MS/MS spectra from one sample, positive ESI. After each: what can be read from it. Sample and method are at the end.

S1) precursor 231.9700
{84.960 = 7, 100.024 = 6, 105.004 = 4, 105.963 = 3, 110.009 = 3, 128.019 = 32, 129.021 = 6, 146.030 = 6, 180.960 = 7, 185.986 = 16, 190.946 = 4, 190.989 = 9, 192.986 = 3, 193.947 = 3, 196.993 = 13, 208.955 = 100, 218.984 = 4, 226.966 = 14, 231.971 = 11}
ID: Likely inorganic or metal-containing ion. RT 0.6 min.

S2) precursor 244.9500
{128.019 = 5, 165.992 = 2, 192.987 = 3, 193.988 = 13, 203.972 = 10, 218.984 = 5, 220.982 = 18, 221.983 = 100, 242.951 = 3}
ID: Likely inorganic or metal-containing ion. RT 0.6 min.

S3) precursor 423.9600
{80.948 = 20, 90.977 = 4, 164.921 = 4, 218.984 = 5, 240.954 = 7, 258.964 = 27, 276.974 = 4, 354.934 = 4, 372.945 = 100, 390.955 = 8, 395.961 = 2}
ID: Likely inorganic or metal-containing ion. RT 0.6 min.

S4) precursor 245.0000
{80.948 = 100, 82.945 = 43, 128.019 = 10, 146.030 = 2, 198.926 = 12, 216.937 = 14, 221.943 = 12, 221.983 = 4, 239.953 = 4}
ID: Likely inorganic or metal-containing ion. RT 0.6 min.

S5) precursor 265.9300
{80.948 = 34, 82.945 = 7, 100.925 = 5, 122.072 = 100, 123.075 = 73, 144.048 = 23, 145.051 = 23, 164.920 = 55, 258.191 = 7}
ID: Likely inorganic or metal-containing ion. This scan alone may not settle the call. RT 0.6 min.

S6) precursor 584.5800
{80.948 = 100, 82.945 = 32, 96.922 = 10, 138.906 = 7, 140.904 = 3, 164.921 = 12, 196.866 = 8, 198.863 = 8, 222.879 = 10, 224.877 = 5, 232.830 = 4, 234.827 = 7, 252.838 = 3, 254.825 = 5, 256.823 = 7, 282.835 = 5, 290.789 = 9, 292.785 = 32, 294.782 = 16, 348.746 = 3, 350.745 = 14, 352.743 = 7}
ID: Likely inorganic or metal-containing ion. RT 0.6 min.

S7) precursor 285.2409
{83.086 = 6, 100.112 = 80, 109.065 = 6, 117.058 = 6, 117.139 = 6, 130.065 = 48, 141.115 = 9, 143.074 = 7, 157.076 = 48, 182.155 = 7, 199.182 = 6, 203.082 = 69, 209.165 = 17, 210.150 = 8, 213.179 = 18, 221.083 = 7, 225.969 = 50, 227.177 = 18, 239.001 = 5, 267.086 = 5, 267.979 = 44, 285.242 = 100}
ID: Small ions: 83.086 C6H11+. RT 3.4 min.

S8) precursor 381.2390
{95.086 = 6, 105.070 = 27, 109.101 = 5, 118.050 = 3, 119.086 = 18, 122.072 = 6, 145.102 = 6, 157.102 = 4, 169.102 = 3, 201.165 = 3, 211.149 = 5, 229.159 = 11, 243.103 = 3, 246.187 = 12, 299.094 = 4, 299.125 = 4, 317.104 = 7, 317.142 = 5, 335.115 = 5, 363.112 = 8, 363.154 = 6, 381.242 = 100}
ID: Candidate ion formulas, none certain: C20H33N2O5+ (56% of fragment height). Small ions: 169.102 C13H13+, 157.102 C12H13+, 145.102 C11H13+, 119.086 C9H11+, 118.050 C4H8NO3+, 109.101 C8H13+, 105.070 C8H9+, 95.086 C7H11+. RT 3.8 min.

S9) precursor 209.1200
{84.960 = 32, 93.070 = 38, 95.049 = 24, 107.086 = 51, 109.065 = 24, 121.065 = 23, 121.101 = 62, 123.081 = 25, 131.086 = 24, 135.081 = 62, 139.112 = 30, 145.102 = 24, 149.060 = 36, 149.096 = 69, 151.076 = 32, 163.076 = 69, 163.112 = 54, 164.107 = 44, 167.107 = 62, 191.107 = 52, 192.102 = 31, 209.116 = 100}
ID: Unassigned. RT 4.3 min.

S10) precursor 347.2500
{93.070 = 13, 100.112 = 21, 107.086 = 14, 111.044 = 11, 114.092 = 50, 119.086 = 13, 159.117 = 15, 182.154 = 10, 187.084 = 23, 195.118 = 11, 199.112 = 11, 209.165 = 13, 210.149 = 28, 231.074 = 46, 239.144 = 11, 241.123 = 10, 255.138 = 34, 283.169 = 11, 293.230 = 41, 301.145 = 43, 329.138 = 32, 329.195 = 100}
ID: Small ions: 159.117 C12H15+, 119.086 C9H11+, 114.092 C6H12NO+, 111.044 C6H7O2+, 107.086 C8H11+, 100.112 C6H14N+, 93.070 C7H9+. RT 5.4 min.

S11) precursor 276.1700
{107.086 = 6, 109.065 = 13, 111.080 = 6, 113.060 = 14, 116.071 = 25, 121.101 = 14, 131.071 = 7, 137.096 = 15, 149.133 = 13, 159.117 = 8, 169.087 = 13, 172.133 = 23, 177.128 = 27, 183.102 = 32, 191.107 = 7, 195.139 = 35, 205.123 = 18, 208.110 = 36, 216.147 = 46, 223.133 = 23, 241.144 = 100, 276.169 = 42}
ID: Small ions: 172.133 C9H18NO2+, 159.117 C12H15+, 149.133 C11H17+, 137.096 C9H13O+, 121.101 C9H13+, 116.071 C5H10NO2+, 113.060 C6H9O2+, 109.065 C7H9O+, 107.086 C8H11+. RT 5.5 min.

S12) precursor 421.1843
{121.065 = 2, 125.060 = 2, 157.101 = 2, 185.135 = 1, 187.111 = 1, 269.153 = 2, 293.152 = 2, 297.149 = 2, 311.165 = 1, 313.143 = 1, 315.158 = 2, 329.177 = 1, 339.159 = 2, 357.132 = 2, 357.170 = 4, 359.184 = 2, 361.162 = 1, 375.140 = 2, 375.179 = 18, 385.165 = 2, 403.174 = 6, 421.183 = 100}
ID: Candidate ion formulas, none certain: C21H26N4NaO4+ (92% of fragment height). Losses from the precursor: H2O to 403.174, CH2O2 to 375.179, CH2O2 + H2O to 357.170. Small ions: 157.101 C12H13+, 121.065 C8H9O+. RT 5.6 min.

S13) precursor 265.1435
{107.086 = 9 <C8H11+ (C7H10O4 lost)>, 113.060 = 8 <C6H9O2+ (C9H12O2 lost)>, 121.101 = 11 <C9H13+ (C6H8O4 lost)>, 123.080 = 9 <C8H11O+ (C7H10O3 lost)>, 133.102 = 8 <C10H13+ (C5H8O4 lost)>, 135.081 = 11 <C9H11O+ (C6H10O3 lost)>, 145.101 = 11 <C11H13+ (C4H8O4 lost)>, 149.096 = 8 <C10H13O+ (C5H8O3 lost)>, 159.117 = 16 <C12H15+ (C3H6O4 lost)>, 163.076 = 8 <C10H11O2+ (C5H10O2 lost)>, 177.127 = 8 <C12H17O+ (C3H4O3 lost)>, 187.112 = 16 <C13H15O+ (C2H6O3 lost)>, 191.107 = 9 <C12H15O2+ (C3H6O2 lost)>, 201.128 = 11 <C14H17O+ (CH2O2 + H2O lost)>, 205.122 = 13 <C13H17O2+ (C2H4O2 lost)>, 209.081 = 9 <C11H13O4+ (C4H8 lost)>, 219.100 = 49, 219.137 = 19, 229.122 = 12 <C15H17O2+ (2 H2O lost)>, 247.096 = 14, 247.133 = 25 <C15H19O3+ (H2O lost)>, 265.142 = 100 <precursor>}
ID: The ion is C15H21O4+. Class: Prenol lipids. RT 5.8 min.

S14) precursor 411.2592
{83.086 = 4 <C6H11+>, 87.044 = 7 <C4H7O2+>, 89.060 = 100 <C4H9O2+>, 93.070 = 5 <C7H9+>, 95.085 = 4 <C7H11+>, 99.044 = 36 <C5H7O2+>, 103.039 = 15 <C4H7O3+>, 109.065 = 6 <C7H9O+>, 117.055 = 6 <C5H9O3+>, 117.091 = 4, 129.091 = 4, 133.086 = 56 <C6H13O3+>, 155.107 = 77 <C9H15O2+>, 177.112 = 21 <C8H17O4+>, 201.091 = 4, 231.139 = 4, 329.175 = 5, 347.149 = 5, 347.188 = 4, 375.180 = 5, 393.151 = 6, 393.222 = 12}
ID: Best ion formula, uncertain: C19H39O9+. Another ion of the same compound would help confirm this. RT 6.1 min.

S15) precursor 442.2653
{87.044 = 11 <C4H7O2+>, 89.060 = 14 <C4H9O2+>, 101.060 = 3, 103.039 = 100 <C4H7O3+>, 104.107 = 3, 123.080 = 2, 131.070 = 3, 133.086 = 7 <C6H13O3+>, 147.065 = 13 <C6H11O4+>, 155.107 = 2, 177.112 = 3, 184.074 = 7, 191.091 = 9 <C8H15O5+>, 235.118 = 4 <C10H19O6+>, 279.144 = 2, 407.169 = 2}
ID: Best ion formula, uncertain: C19H40NO10+. RT 6.2 min.

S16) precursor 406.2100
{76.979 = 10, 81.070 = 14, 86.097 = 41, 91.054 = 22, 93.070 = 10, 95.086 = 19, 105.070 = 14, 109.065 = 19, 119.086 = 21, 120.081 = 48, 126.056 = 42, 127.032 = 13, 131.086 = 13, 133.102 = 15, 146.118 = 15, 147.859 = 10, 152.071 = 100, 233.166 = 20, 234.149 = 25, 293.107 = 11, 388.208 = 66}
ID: Small ions: 152.071 C8H10NO2+, 146.118 C7H16NO2+, 133.102 C10H13+, 131.086 C10H11+, 126.056 C6H8NO2+, 120.081 C8H10N+, 119.086 C9H11+, 109.065 C7H9O+, 105.070 C8H9+, 95.086 C7H11+, 93.070 C7H9+, 91.054 C7H7+, 86.097 C5H12N+, 81.070 C6H9+. Often a marker: 120.081 (phenylalanine immonium), 91.054 (benzyl or tropylium), 86.097 (leucine or isoleucine immonium); isomers are possible. RT 6.8 min.

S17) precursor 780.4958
{87.044 = 30 <C4H7O2+>, 89.060 = 100 <C4H9O2+>, 107.070 = 3, 113.060 = 2, 131.071 = 8 <C6H11O3+>, 133.086 = 56 <C6H13O3+>, 155.107 = 16 <C9H15O2+>, 175.097 = 4 <C8H15O4+>, 177.112 = 12 <C8H17O4+>, 447.348 = 2, 745.457 = 5 <C35H69O16+ (H2O + NH3 lost)>}
ID: Likely formula C35H70O17 ([M+NH4]+, ion C35H74NO17+). RT 6.8 min.
Structure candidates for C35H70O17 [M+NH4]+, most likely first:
C=CCOCCOCCOCCOCCOCCOCCOCCOCCOCCOCCOCCOCCOCCOCCOCCOCCO (0.31)
something else (0.69)

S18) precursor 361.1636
{95.049 = 15 <C6H7O+>, 97.065 = 20 <C6H9O+>, 107.086 = 18 <C8H11+>, 109.065 = 17 <C7H9O+>, 109.102 = 18 <C8H13+>, 119.086 = 14 <C9H11+>, 123.081 = 16 <C8H11O+>, 131.086 = 18 <C10H11+>, 135.080 = 19 <C9H11O+>, 145.102 = 21 <C11H13+>, 163.111 = 15 <C11H15O+ (C9H10O5 lost)>, 173.096 = 21 <C12H13O+ (C8H12O5 lost)>, 183.118 = 14 <C14H15+ (C6H10O6 lost)>, 187.112 = 17 <C13H15O+ (C7H10O5 lost)>, 215.144 = 20 <C15H19O+ (C5H6O5 lost)>, 257.153 = 16, 271.169 = 20 <C18H23O2+ (C2H2O4 lost)>, 275.162 = 100, 299.165 = 22 <C19H23O3+ (CH2O3 lost)>, 317.174 = 45 <C19H25O4+ (CO2 lost)>, 327.159 = 40, 345.171 = 77}
ID: Best ion formula, uncertain: C20H25O6+. This scan alone may not settle the call. RT 7.0 min.

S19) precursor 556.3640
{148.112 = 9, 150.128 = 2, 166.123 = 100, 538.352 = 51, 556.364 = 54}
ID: Candidate ion formulas, none certain: C33H50NO6+ (84% of fragment height); C26H55NO9P+ (84% of fragment height). Assuming C33H50NO6+: peaks explained: 538.352 C33H48NO5+, 166.123 C10H16NO+, 148.112 C10H14N+. Losses from the precursor: H2O to 538.352. RT 7.4 min.

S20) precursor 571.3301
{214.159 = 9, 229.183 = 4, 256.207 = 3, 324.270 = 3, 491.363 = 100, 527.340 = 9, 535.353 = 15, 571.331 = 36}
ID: Losses from the precursor: HCl to 535.353, HPO3 to 491.363. RT 8.0 min.

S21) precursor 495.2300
{117.055 = 52 <C5H9O3+>, 139.037 = 7 <C5H8NaO3+>, 176.993 = 10 <C3H7NaO5P+>, 195.003 = 100 <C3H9NaO6P+>, 283.228 = 16 <C17H31O3+>, 301.237 = 6 <C17H33O4+ (C3H8NaO6P lost)>, 305.208 = 5, 323.220 = 6 <C17H32NaO4+ (C3H9O6P lost)>, 341.230 = 8 <C17H34NaO5+ (C3H7O5P lost)>, 459.337 = 6, 495.234 = 65 <precursor>}
ID: Tentatively the lipid LPG 14:0;O (C20H41O10P, [M+Na]+). RT 8.8 min.

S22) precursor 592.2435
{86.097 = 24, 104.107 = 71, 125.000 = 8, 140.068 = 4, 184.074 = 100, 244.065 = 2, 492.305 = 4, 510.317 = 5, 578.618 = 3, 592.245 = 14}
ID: Small ions: 104.107 C5H14NO+, 86.097 C5H12N+. Often a marker: 104.107 (choline); isomers are possible. RT 9.0 min.

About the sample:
Sample origin: Pseudo-nitzschia multiseries
MS platform: Q-Exactive
Study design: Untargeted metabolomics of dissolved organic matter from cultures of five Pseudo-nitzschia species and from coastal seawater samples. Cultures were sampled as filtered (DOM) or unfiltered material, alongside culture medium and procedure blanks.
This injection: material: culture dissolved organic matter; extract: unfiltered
Title: Pseudonitzschia Metabolomes
